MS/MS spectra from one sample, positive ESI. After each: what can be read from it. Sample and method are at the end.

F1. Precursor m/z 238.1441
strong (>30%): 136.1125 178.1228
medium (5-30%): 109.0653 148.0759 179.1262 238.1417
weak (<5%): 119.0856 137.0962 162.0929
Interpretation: Ion C13H20NO3+, likely [M+H]+ of C13H19NO3; structure open. RT 295 s.
Assigned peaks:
  m/z 238.1417 C13H20NO3+ precursor
  m/z 178.1228 C11H16NO+ loss of C2H4O2
  m/z 148.0759 C9H10NO+ loss of C4H10O2
  m/z 137.0962 C9H13O+
  m/z 136.1125 C9H14N+
  m/z 119.0856 C9H11+
  m/z 109.0653 C7H9O+

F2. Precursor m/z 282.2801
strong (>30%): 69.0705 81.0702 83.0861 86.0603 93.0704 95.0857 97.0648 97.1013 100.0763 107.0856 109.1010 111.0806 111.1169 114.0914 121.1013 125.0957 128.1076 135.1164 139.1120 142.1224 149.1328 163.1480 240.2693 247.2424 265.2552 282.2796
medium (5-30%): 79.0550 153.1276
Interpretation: Tentatively the lipid FA 18:1 amide (C18H35NO, [M+H]+). RT 479 s.
Assigned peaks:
  m/z 282.2796 C18H36NO+ precursor
  m/z 247.2424 C18H31+ loss of H2O + NH3
  m/z 240.2693 C16H34N+ loss of C2H2O
  m/z 153.1276 C10H17O+
  m/z 149.1328 C11H17+
  m/z 142.1224 C8H16NO+
  m/z 139.1120 C9H15O+
  m/z 135.1164 C10H15+
  m/z 128.1076 C7H14NO+
  m/z 125.0957 C8H13O+
  m/z 121.1013 C9H13+
  m/z 114.0914 C6H12NO+
  m/z 111.1169 C8H15+
  m/z 111.0806 C7H11O+
  m/z 109.1010 C8H13+
  m/z 107.0856 C8H11+
  m/z 100.0763 C5H10NO+
  m/z 97.1013 C7H13+
  m/z 97.0648 C6H9O+
  m/z 95.0857 C7H11+
  m/z 93.0704 C7H9+
  m/z 86.0603 C4H8NO+
  m/z 83.0861 C6H11+
  m/z 81.0702 C6H9+
  m/z 79.0550 C6H7+
  m/z 69.0705 C5H9+

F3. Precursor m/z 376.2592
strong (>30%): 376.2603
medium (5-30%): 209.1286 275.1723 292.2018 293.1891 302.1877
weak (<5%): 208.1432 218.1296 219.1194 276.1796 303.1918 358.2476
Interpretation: Tentatively CC(C)(C)C(=O)Nc1cc(NC(=O)C(C)(C)C)cc(NC(=O)C(C)(C)C)c1 (C21H33N3O3, [M+H]+). Class: Benzene and substituted derivatives. RT 337 s.
Ranked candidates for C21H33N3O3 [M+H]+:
  CC(C)(C)C(=O)Nc1cc(NC(=O)C(C)(C)C)cc(NC(=O)C(C)(C)C)c1 0.70
  not listed 0.30
Assigned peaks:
  m/z 376.2603 C21H34N3O3+ precursor
  m/z 358.2476 C21H32N3O2+ loss of H2O
  m/z 292.2018 C16H26N3O2+ loss of C5H8O
  m/z 218.1296 C12H16N3O+
  m/z 209.1286 C11H17N2O2+

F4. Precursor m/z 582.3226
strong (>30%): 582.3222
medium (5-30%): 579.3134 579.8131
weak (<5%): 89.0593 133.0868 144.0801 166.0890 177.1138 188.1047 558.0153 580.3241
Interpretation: Fragments with one fitting formula: 144.0801 C10H10N+, 89.0593 C4H9O2+. Formula: undetermined. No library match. RT 242 s.

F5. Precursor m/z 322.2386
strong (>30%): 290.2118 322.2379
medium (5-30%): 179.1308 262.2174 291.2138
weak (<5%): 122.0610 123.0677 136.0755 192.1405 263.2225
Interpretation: [M+H]+ of C19H31NO3; a weak lead is methyl 12-(5-hydroxy-6-methyl-2-pyridinyl)dodecanoate, COC(=O)CCCCCCCCCCCc1ccc(O)c(C)n1 or something close to it. RT 287 s.
Ranked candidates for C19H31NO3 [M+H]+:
  methyl 12-(5-hydroxy-6-methyl-2-pyridinyl)dodecanoate, COC(=O)CCCCCCCCCCCc1ccc(O)c(C)n1 0.27
  not listed 0.73
Assigned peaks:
  m/z 322.2379 C19H32NO3+ precursor
  m/z 290.2118 C18H28NO2+ loss of CH4O
  m/z 262.2174 C17H28NO+ loss of C2H4O2
  m/z 179.1308 C11H17NO+•
  m/z 136.0755 C8H10NO+
  m/z 122.0610 C7H8NO+

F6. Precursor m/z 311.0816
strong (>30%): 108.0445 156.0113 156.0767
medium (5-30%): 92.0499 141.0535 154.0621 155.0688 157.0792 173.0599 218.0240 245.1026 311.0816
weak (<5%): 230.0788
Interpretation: [M+H]+ of C12H14N4O4S, probably Sulfadimethoxine, COc1cc(NS(=O)(=O)c2ccc(N)cc2)nc(OC)n1. RT 233 s.
Ranked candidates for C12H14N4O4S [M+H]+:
  Sulfadimethoxine, COc1cc(NS(=O)(=O)c2ccc(N)cc2)nc(OC)n1 0.79
  sulphamoprine, COc1cc(OC)nc(NS(=O)(=O)c2ccc(N)cc2)n1 0.09
  Sulfadoxine, COc1ncnc(NS(=O)(=O)c2ccc(N)cc2)c1OC 0.05
  not listed 0.07
Assigned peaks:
  m/z 311.0816 C12H15N4O4S+ precursor
  m/z 245.1026 C12H13N4O2+ loss of H2O2S
  m/z 218.0240 C6H8N3O4S+ from *S(=O)(=O)Nc1cc(OC)nc(OC)n1
  m/z 156.0767 C6H10N3O2+ from *Nc1cc(OC)nc(OC)n1
  m/z 156.0113 C6H6NO2S+ from *S(=O)(=O)c1ccc(N)cc1
  m/z 108.0445 C6H6NO+
  m/z 92.0499 C6H6N+ from *c1ccc(N)cc1

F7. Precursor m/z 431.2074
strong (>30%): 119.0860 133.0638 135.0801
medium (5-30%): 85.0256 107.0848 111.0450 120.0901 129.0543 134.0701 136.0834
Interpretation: Best ion formula, uncertain: C24H31O7+. RT 348 s.
Assigned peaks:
  m/z 135.0801 C9H11O+
  m/z 133.0638 C9H9O+
  m/z 129.0543 C6H9O3+
  m/z 119.0860 C9H11+
  m/z 107.0848 C8H11+

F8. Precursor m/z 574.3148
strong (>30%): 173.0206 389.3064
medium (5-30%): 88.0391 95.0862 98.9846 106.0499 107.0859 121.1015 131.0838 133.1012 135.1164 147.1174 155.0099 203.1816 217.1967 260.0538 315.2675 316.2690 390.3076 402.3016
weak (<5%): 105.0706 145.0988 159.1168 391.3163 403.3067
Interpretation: Tentatively the lipid LPS 22:4 (C28H48NO9P, [M+H]+). RT 402 s.
Assigned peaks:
  m/z 402.3016 C25H40NO3+
  m/z 389.3064 C25H41O3+
  m/z 315.2675 C22H35O+
  m/z 260.0538 C6H15NO8P+
  m/z 173.0206 C3H10O6P+
  m/z 159.1168 C12H15+
  m/z 155.0099 C3H8O5P+
  m/z 147.1174 C11H15+
  m/z 135.1164 C10H15+
  m/z 133.1012 C10H13+
  m/z 121.1015 C9H13+
  m/z 107.0859 C8H11+
  m/z 106.0499 C3H8NO3+
  m/z 105.0706 C8H9+
  m/z 98.9846 H4O4P+
  m/z 95.0862 C7H11+
  m/z 88.0391 C3H6NO2+

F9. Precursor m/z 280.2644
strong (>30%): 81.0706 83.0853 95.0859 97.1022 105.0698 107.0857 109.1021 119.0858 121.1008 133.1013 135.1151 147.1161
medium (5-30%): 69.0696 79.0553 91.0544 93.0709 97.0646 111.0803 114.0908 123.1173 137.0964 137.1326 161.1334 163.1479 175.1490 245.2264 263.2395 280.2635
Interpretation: Tentatively the lipid FA 18:2 amide (C18H33NO, [M+H]+). RT 451 s.
Assigned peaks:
  m/z 280.2635 C18H34NO+ precursor
  m/z 245.2264 C18H29+ loss of H2O + NH3
  m/z 163.1479 C12H19+
  m/z 147.1161 C11H15+
  m/z 137.1326 C10H17+
  m/z 137.0964 C9H13O+
  m/z 133.1013 C10H13+
  m/z 123.1173 C9H15+
  m/z 121.1008 C9H13+
  m/z 119.0858 C9H11+
  m/z 114.0908 C6H12NO+
  m/z 111.0803 C7H11O+
  m/z 109.1021 C8H13+
  m/z 107.0857 C8H11+
  m/z 105.0698 C8H9+
  m/z 97.0646 C6H9O+
  m/z 95.0859 C7H11+
  m/z 91.0544 C7H7+
  m/z 83.0853 C6H11+
  m/z 81.0706 C6H9+
  m/z 69.0696 C5H9+

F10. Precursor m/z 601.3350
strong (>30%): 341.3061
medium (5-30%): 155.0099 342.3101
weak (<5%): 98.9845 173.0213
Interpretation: Probably LPI 18:0, C27H53O12P, as [M+H]+. RT 418 s.
Assigned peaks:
  m/z 341.3061 C21H41O3+
  m/z 173.0213 C3H10O6P+
  m/z 155.0099 C3H8O5P+
  m/z 98.9845 H4O4P+

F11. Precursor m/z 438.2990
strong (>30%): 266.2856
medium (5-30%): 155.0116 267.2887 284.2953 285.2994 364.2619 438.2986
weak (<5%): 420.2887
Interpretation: Ion formula C21H45NO6P+; adduct and structure open. This scan alone may not settle the call. RT 399 s.

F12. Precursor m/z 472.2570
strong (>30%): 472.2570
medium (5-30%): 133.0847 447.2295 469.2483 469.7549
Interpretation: Best ion formula, uncertain: C24H34N5O5+. This ion alone may not settle the call. RT 231 s.

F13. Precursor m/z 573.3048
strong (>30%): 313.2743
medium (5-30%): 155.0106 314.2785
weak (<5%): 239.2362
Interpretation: Probably LPI 16:0, C25H49O12P, as [M+H]+. RT 379 s.
Assigned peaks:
  m/z 313.2743 C19H37O3+
  m/z 239.2362 C16H31O+
  m/z 155.0106 C3H8O5P+

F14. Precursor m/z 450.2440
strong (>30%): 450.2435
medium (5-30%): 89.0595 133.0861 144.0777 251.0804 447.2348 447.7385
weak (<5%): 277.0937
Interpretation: Fragments with one fitting formula: 133.0861 C6H13O3+, 89.0595 C4H9O2+. Formula: undetermined. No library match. RT 227 s.

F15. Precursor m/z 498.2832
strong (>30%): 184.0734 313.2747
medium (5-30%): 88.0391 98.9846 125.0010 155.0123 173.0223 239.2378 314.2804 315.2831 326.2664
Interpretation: Tentatively the lipid LPS 16:0 (C22H44NO9P, [M+H]+). RT 384 s.
Assigned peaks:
  m/z 313.2747 C19H37O3+
  m/z 239.2378 C16H31O+
  m/z 184.0734 C5H15NO4P+
  m/z 98.9846 H4O4P+
  m/z 88.0391 C3H6NO2+

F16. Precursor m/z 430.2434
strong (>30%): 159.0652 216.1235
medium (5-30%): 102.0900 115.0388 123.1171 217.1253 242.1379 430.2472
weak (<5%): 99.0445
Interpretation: [M+H]+ of C21H35NO8, probably COC(=O)CCC(=O)OCCN1C(C)(C)CC(OC(=O)CCC(=O)OC)CC1(C)C. RT 205 s.
Ranked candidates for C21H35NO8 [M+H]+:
  COC(=O)CCC(=O)OCCN1C(C)(C)CC(OC(=O)CCC(=O)OC)CC1(C)C 0.78
  not listed 0.22
Assigned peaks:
  m/z 430.2472 C21H36NO8+ precursor
  m/z 242.1379 C12H20NO4+
  m/z 216.1235 C10H18NO4+
  m/z 159.0652 C7H11O4+ from *CCOC(=O)CCC(=O)OC
  m/z 123.1171 C9H15+
  m/z 115.0388 C5H7O3+ from *C(=O)CCC(=O)OC
  m/z 99.0445 C5H7O2+

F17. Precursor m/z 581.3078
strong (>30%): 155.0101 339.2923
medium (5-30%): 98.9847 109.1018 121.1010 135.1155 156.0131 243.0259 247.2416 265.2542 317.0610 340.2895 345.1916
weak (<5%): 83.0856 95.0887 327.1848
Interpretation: Tentatively the lipid LPI 18:1 (C27H51O12P, [M+H-H2O]+). RT 389 s.
Assigned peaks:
  m/z 345.1916 C17H29O7+
  m/z 247.2416 C18H31+
  m/z 243.0259 C6H12O8P+
  m/z 155.0101 C3H8O5P+
  m/z 121.1010 C9H13+
  m/z 109.1018 C8H13+
  m/z 98.9847 H4O4P+
  m/z 83.0856 C6H11+

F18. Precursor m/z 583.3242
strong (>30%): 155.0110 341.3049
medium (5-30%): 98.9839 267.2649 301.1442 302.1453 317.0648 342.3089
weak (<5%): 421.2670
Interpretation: Probably LPI 18:0, C27H53O12P, as [M+H-H2O]+. RT 419 s.
Assigned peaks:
  m/z 341.3049 C21H41O3+
  m/z 301.1442 C18H21O4+
  m/z 155.0110 C3H8O5P+
  m/z 98.9839 H4O4P+

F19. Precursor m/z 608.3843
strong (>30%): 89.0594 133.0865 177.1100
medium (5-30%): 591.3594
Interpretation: [M+NH4]+ of C26H54O14, probably HO-PEG13-OH, OCCOCCOCCOCCOCCOCCOCCOCCOCCOCCOCCOCCOCCO. RT 204 s.
Ranked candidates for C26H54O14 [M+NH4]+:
  HO-PEG13-OH, OCCOCCOCCOCCOCCOCCOCCOCCOCCOCCOCCOCCOCCO 0.75
  not listed 0.25
Assigned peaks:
  m/z 591.3594 C26H55O14+ loss of NH3
  m/z 133.0865 C6H13O3+ from *CCOCCOCCO
  m/z 89.0594 C4H9O2+ from *CCOCCO

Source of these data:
Organism: Mus musculus
MS platform: impact
Method: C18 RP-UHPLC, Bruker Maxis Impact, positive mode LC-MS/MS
